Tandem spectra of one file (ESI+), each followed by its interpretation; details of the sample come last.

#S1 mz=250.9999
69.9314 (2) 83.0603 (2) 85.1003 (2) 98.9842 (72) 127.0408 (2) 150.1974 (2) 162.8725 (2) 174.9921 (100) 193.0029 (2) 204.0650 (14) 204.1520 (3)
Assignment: Candidate ion formulas, none certain: C5H8N4O4PS+, score 0.10. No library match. Elutes at 3.6 min.

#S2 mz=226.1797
52.0424 (1) 56.0394 (1) 83.0602 (1) 108.0655 (1) 110.0413 (1) 113.9138 (1) 115.1169 (1) 153.9038 (1) 163.1476 (2)[C12H19+] 171.0485 (1) 180.1745 (25)[C12H22N+] 182.2302 (1) 190.1591 (2)[C13H20N+] 198.1848 (3)[C12H24NO+] 204.0703 (6) 208.1693 (14)[C13H22NO+] 220.0472 (1) 226.1798 (100)[precursor]
Assignment: Tentative composition C13H24NO2+. This spectrum alone may not be enough to confirm it. Confidence 0.59. Elutes at 13.6 min.

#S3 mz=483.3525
175.1332 (64)[C9H19O3+] 204.0644 (8) 204.0742 (32) 233.1750 (100)[C12H25O4+] 251.1854 (26)[C12H27O5+] 284.0818 (7) 291.2167 (52)[C15H31O5+] 294.1587 (7) 294.2118 (7) 294.2359 (7) 309.2273 (67)[C15H33O6+] 329.9736 (7) 349.2584 (15)[C18H37O6+] 367.2692 (29)[C18H39O7+] 391.2843 (57) 425.3106 (59)[C21H45O8+] 449.1325 (14) 472.9423 (8)
Assignment: [M+H]+ of C24H50O9; best candidate, uncertain: PPG (8), CC(O)COC(C)COC(C)COC(C)COC(C)COC(C)COC(C)COC(C)CO. Likely class: Organooxygen compounds. Confidence 0.63. Elutes at 14.3 min.
Candidates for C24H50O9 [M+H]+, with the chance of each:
- PPG (8), CC(O)COC(C)COC(C)COC(C)COC(C)COC(C)COC(C)COC(C)CO, p=0.63
- OCCCOCCCOCCCOCCCOCCCOCCCOCCCOCCCO, p=0.06
- none of these, p=0.31

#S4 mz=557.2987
204.0609 (8) 313.2733 (100)[C19H37O3+] 331.2838 (67)[C19H39O4+] 391.2843 (11)[C24H39O4+] 449.1434 (3) 539.2874 (49)[C25H47O10S+]
Assignment: Tentatively the lipid SQMG 16:0 (C25H48O11S, [M+H]+). Confidence 0.58. Elutes at 22.5 min.

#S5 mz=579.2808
204.0616 (7) 341.0518 (8)[C9H18NaO10S+] 353.2661 (100)[C19H38NaO4+] 354.2693 (13) 391.2843 (12)[C24H39O4+] 449.1351 (3) 561.2702 (38)[C25H46NaO10S+] 562.2733 (6)
Assignment: Tentatively the lipid SQMG 16:0 (C25H48O11S, [M+Na]+). Confidence 0.61. Elutes at 22.6 min.

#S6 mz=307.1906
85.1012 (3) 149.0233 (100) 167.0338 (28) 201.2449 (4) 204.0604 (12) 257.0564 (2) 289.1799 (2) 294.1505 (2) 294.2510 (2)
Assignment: Candidate ion formulas, none certain: C18H27O4+, score 0.91. If right, neutral C18H26O4, [M+H]+. If C18H27O4+: peaks explained: 167.0338 C8H7O4+, 149.0233 C8H5O3+. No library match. Elutes at 25.4 min.

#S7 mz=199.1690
54.9666 (4) 55.9565 (5) 60.0600 (4) 60.9798 (4) 61.0033 (4) 69.0699 (55)[C5H9+] 72.1061 (4) 104.0917 (4) 111.1168 (100)[C8H15+] 125.8784 (4) 152.9986 (5) 181.1646 (4)
Assignment: Tentative composition C12H23O2+. Confidence 0.71. Elutes at 26.9 min.

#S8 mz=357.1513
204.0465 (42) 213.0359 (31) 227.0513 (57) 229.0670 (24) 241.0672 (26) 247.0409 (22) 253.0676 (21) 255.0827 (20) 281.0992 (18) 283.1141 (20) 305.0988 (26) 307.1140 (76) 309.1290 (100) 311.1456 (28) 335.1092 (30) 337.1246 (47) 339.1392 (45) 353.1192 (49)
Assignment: Mass differences fit CH2O2 to 311.1456. No confident formula. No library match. Elutes at 28.2 min.

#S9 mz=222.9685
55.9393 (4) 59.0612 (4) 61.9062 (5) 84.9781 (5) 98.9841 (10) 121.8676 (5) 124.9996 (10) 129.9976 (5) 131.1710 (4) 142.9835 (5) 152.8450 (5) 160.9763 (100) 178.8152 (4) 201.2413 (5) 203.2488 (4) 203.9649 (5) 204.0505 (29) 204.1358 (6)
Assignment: [M+H]+ of C4H9Cl2O4P; best candidate, uncertain: Bis(2-chloroethyl) phosphate, O=P(O)(OCCCl)OCCCl. This scan alone may not settle the call. Confidence 0.66. Elutes at 29.9 min.
Candidates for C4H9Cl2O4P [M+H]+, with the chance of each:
- Bis(2-chloroethyl) phosphate, O=P(O)(OCCCl)OCCCl, p=0.66
- none of these, p=0.34

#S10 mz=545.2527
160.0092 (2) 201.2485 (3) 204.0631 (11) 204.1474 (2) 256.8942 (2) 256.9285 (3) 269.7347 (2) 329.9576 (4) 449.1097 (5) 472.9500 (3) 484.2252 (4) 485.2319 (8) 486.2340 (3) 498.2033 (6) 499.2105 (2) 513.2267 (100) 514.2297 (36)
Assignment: Tentative composition C34H33N4O3+. Elutes at 32.4 min.

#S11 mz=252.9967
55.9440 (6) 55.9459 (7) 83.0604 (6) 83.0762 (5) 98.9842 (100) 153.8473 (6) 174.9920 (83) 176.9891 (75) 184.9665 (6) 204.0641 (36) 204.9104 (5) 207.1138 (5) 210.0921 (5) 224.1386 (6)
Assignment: Tentative composition C6H14Cl2O4P+. The selected precursor is its M+2 isotope peak. Confidence 0.56. Elutes at 40.9 min.

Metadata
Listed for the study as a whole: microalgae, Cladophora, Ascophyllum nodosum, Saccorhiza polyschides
Acquired on: LTQ Orbitrap
Material: microalgal culture extract
Strain: CCAP 1001-2
Extract: ethyl acetate
Data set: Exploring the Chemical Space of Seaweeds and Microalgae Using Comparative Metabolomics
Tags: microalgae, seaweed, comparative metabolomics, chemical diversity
